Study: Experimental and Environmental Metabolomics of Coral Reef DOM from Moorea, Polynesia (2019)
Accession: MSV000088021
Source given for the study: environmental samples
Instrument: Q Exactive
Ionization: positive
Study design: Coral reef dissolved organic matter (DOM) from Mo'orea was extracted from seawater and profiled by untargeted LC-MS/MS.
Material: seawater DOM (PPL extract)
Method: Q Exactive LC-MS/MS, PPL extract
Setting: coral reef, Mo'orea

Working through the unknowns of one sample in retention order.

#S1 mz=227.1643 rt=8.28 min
over 50%: 209.1525 / 133.1012 [C10H13+] / 173.1326 [C13H17+] / 100.1121 | 10 to 50%: 191.1432 [C13H19O+] / 107.0856 [C8H11+] / 81.0701 [C6H9+] / 125.0961 [C8H13O+] / 95.0856 [C7H11+] / 131.0856 [C10H11+] / 93.0700 [C7H9+] / 149.1325 [C11H17+] / 97.0649 [C6H9O+] / 121.1012 [C9H13+]
What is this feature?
Ion C13H23O3+, likely [M+H]+ of C13H22O3; structure open.
Chance of each structure for C13H22O3 [M+H]+: tridecane-2,7,12-trione, CC(=O)CCCCC(=O)CCCCC(C)=O: 19%; not listed: 81%

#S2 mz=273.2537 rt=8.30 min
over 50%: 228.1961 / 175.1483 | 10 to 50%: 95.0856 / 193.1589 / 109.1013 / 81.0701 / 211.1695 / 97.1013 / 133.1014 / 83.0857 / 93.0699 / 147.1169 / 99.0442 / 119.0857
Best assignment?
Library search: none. Tentative formulas, best first: C15H33N2O2+, score 0.22. Precursor loses C2H7N to 228.1961. Low-mass fragments fit 109.1013 C8H13+, 97.1013 C7H13+, 95.0856 C7H11+, 83.0857 C6H11+, 81.0701 C6H9+.

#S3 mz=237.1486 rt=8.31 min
over 50%: 161.1326 [C12H17+] / 201.1639 / 99.0441 [C5H7O2+] / 237.1489 [C14H21O3+ precursor] / 219.1751 / 159.1170 [C12H15+] / 119.0856 [C9H11+] / 219.1392 / 107.0855 [C8H11+] / 145.1013 [C11H13+] / 121.1013 [C9H13+] / 105.0699 [C8H9+] | 10 to 50%: 133.1012 [C10H13+] / 173.1327 [C13H17+]
What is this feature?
Ion C14H21O3+, likely [M+H]+ of C14H20O3; structure open.

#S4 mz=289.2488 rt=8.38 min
over 50%: 212.1647 [C12H22NO2+] | 10 to 50%: 244.1911 [C13H26NO3+] / 245.1749 / 149.1327 [C11H17+] | up to 10%: 166.1593 / 167.1431 / 194.1540 [C12H20NO+] / 83.0494 [C5H7O+] / 159.1173 / 107.0856 / 93.0701 / 81.0701 / 83.0856 / 177.1277
Identity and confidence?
Ion formula probably C15H33N2O3+.

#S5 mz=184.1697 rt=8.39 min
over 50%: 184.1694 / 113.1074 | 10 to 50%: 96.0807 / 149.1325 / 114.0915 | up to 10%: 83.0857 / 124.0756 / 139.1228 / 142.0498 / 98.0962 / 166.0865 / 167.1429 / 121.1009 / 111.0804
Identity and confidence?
Ion C11H22NO+, likely [M+H]+ of C11H21NO; structure open.

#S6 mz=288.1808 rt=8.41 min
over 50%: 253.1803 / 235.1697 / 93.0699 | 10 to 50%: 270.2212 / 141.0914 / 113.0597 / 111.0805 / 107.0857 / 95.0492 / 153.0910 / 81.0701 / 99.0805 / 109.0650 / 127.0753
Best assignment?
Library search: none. No formula scored well. Low-mass fragments fit 153.0910 C9H13O2+, 141.0914 C8H13O2+, 127.0753 C7H11O2+, 113.0597 C6H9O2+, 111.0805 C7H11O+, 109.0650 C7H9O+, 107.0857 C8H11+, 99.0805 C6H11O+, 95.0492 C6H7O+, 93.0699 C7H9+, 81.0701 C6H9+.

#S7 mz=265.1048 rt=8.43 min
over 50%: 265.1044 [C12H18NaO5+ precursor] | 10 to 50%: 205.1587 / 247.1694 / 173.1328 | up to 10%: 247.1322 / 145.1014 [C11H13+] / 121.1013 [C9H13+] / 159.1168 / 105.0700 [C8H9+] / 119.0857 [C9H11+] / 95.0491 [C6H7O+] / 123.0804 [C8H11O+] / 133.1013 [C10H13+] / 163.1118 [C11H15O+]
What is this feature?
Ion formula probably C12H18NaO5+. This spectrum alone may not be enough to confirm it.

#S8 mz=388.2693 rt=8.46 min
over 50%: 153.0911 [C9H13O2+] / 171.1015 [C9H15O3+] | 10 to 50%: 277.0438 / 181.1225 [C11H17O2+] / 111.0806 [C7H11O+] / 123.0806 [C8H11O+] / 388.2683 [C20H38NO6+ precursor] / 85.0653 [C5H9O+] / 107.0862 [C8H11+] / 163.1127 [C11H15O+] / 137.0964 [C9H13O+] / 95.0859 [C7H11+] / 144.0661 | up to 10%: 93.0703 [C7H9+]
Identity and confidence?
Ion C20H38NO6+, likely [M+NH4]+ of C20H34O6; structure open.
